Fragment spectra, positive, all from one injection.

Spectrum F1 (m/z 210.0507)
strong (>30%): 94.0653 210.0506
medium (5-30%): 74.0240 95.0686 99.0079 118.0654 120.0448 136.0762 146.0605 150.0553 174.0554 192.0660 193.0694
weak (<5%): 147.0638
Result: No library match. No confident formula. Fragments with one fitting formula: 99.0079 C4H3O3+, 74.0240 C2H4NO2+. Retention 30 s.

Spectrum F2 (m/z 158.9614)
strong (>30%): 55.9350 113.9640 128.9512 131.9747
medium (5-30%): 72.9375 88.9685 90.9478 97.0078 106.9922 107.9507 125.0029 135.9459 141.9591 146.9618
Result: Reads as inorganic or metal-containing ion. Retention 30 s.

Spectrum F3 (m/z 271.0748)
strong (>30%): 140.0170 [C6H6NOS+ (loss of C5H9NO3)] 182.0274 [C8H8NO2S+ (piece *Sc1cc(NC(C)=O)ccc1O)] 208.0431 [C10H10NO2S+ (loss of CH5NO2)]
medium (5-30%): 141.0201 166.0326 [C8H8NOS+ (loss of C3H7NO3)] 183.0309 225.0697 [C10H13N2O2S+ (loss of CH2O2)] 271.0747 [C11H15N2O4S+ (precursor)]
weak (<5%): 142.0127 184.0234 192.1384 209.0466 223.1740 254.0482
Result: [M+H]+ of C11H14N2O4S, probably 3-(Cystein-S-yl)paracetamol, CC(=O)Nc1ccc(O)c(SCC(N)C(=O)O)c1. Retention 31 s.
Structure candidates for C11H14N2O4S [M+H]+, most likely first: 0.76 3-(Cystein-S-yl)paracetamol, CC(=O)Nc1ccc(O)c(SCC(N)C(=O)O)c1; 0.24 none of these

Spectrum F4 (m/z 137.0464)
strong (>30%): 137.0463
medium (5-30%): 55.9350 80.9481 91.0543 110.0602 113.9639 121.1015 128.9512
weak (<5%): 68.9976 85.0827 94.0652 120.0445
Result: Composition C5H5N4O+; not identified further. This scan alone may not settle the call. Retention 32 s.

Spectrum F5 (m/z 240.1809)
strong (>30%): 89.0599 [C4H9O2+ (loss of C6H17NO3)] 195.1232 [C8H19O5+ (loss of C2H7N)]
medium (5-30%): 60.0813 68.9212 88.0209 122.0273 133.0863 151.9839 181.0499 187.8926 202.8437 216.9507
Result: Tentatively 3,6,9,12-Tetraoxatetradecan-1-ol, CCOCCOCCOCCOCCO (C10H22O5, [M+NH4]+). Likely class: Organooxygen compounds. Retention 32 s.
Structure candidates for C10H22O5 [M+NH4]+, most likely first: 0.61 3,6,9,12-Tetraoxatetradecan-1-ol, CCOCCOCCOCCOCCO; 0.39 none of these

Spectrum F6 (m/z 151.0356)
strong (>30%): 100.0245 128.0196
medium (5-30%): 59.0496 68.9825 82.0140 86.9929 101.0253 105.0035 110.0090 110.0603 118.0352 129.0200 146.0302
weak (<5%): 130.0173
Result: Probably not a sample metabolite as such: magnesium adduct ion, MgC5H7N2O2+. Retention 32 s.

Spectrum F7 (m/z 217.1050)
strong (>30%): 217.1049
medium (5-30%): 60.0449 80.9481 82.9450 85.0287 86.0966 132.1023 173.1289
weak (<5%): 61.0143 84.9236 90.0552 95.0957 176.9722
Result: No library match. No confident formula. Fragments with one fitting formula: 86.0966 C5H12N+, 60.0449 C2H6NO+. Retention 33 s.

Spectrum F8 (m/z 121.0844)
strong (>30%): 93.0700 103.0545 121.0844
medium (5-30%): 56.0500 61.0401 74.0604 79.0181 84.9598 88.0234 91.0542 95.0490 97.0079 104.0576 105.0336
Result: Composition C8H10N+; not identified further. What was isolated is the M+1 isotope of that ion. Retention 33 s.

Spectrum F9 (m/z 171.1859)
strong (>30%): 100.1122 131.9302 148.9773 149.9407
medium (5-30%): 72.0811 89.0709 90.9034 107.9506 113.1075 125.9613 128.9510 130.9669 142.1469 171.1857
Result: Ion C10H23N2+, likely [M+H]+ of C10H22N2; structure open. Much of the strong signal is not assigned to this ion. Retention 33 s.

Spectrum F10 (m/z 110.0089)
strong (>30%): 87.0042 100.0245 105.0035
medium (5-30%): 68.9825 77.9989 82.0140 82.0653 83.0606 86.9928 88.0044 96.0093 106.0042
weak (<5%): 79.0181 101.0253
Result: Probably not a sample metabolite as such: magnesium adduct ion, MgC3H4NO2+. Retention 33 s.

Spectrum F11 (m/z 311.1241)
strong (>30%): 84.0446 [C4H6NO+] 136.0762 [C8H10NO+ tyrosine immonium] 165.0550 [C9H9O3+ (piece *C(Cc1ccc(O)cc1)C(=O)O)] 180.0883 182.0816 [C9H12NO3+ (piece *NC(Cc1ccc(O)cc1)C(=O)O)]
medium (5-30%): 80.9481 119.0492 [C8H7O+ (loss of C6H12N2O5)] 123.0443 [C7H7O2+ (loss of C7H12N2O4)] 130.0503 [C5H8NO3+ (piece *C(=O)CCC(N)C(=O)O)] 197.8875 224.9389 248.0914 [C13H14NO4+ (loss of CH5NO2)] 294.0977 [C14H16NO6+ (loss of NH3)] 300.1950
Result: C14H18N2O6, seen as [M+H]+; assigned to Glutamyltyrosine, NC(CCC(=O)NC(Cc1ccc(O)cc1)C(=O)O)C(=O)O. Likely class: Carboxylic acids and derivatives. Retention 34 s.
Structure candidates for C14H18N2O6 [M+H]+, most likely first: 0.90 Glutamyltyrosine, NC(CCC(=O)NC(Cc1ccc(O)cc1)C(=O)O)C(=O)O; 0.10 none of these

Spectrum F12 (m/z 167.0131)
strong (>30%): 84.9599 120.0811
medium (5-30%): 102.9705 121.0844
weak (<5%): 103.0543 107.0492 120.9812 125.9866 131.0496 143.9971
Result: Probably not a sample metabolite as such: calcium adduct ion, CaC5H7N2O2+. This scan alone may not settle the call. Retention 37 s.

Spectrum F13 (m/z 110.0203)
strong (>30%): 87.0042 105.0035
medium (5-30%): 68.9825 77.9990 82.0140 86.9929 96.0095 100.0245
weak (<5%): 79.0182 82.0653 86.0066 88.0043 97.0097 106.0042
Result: Probably not a sample metabolite as such: magnesium adduct ion, MgC2H4N3O+. Retention 38 s.

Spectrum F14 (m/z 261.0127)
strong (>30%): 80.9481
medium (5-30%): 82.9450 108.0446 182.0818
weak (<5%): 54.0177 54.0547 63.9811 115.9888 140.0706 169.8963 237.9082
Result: Reads as inorganic or metal-containing ion. Retention 38 s.

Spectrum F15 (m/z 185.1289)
strong (>30%): 126.0917 [C7H12NO+ (loss of C2H5NO)]
medium (5-30%): 98.0602 [C5H8NO+ (loss of C4H9NO)] 100.0758 [C5H10NO+ (loss of C4H7NO)] 125.1077 [C7H13N2+ (loss of C2H4O2)] 127.0950 143.1183 [C7H15N2O+ (loss of C2H2O)] 185.1289 [C9H17N2O2+ (precursor)]
weak (<5%): 84.9598 117.9800
Result: Ion C9H17N2O2+, likely [M+H]+ of C9H16N2O2; structure open. Retention 39 s.
Structure candidates for C9H16N2O2 [M+H]+, most likely first: 0.44 N-[3-(2-oxopyrrolidin-1-yl)propyl]acetamide, CC(=O)NCCCN1CCCC1=O; 0.56 none of these

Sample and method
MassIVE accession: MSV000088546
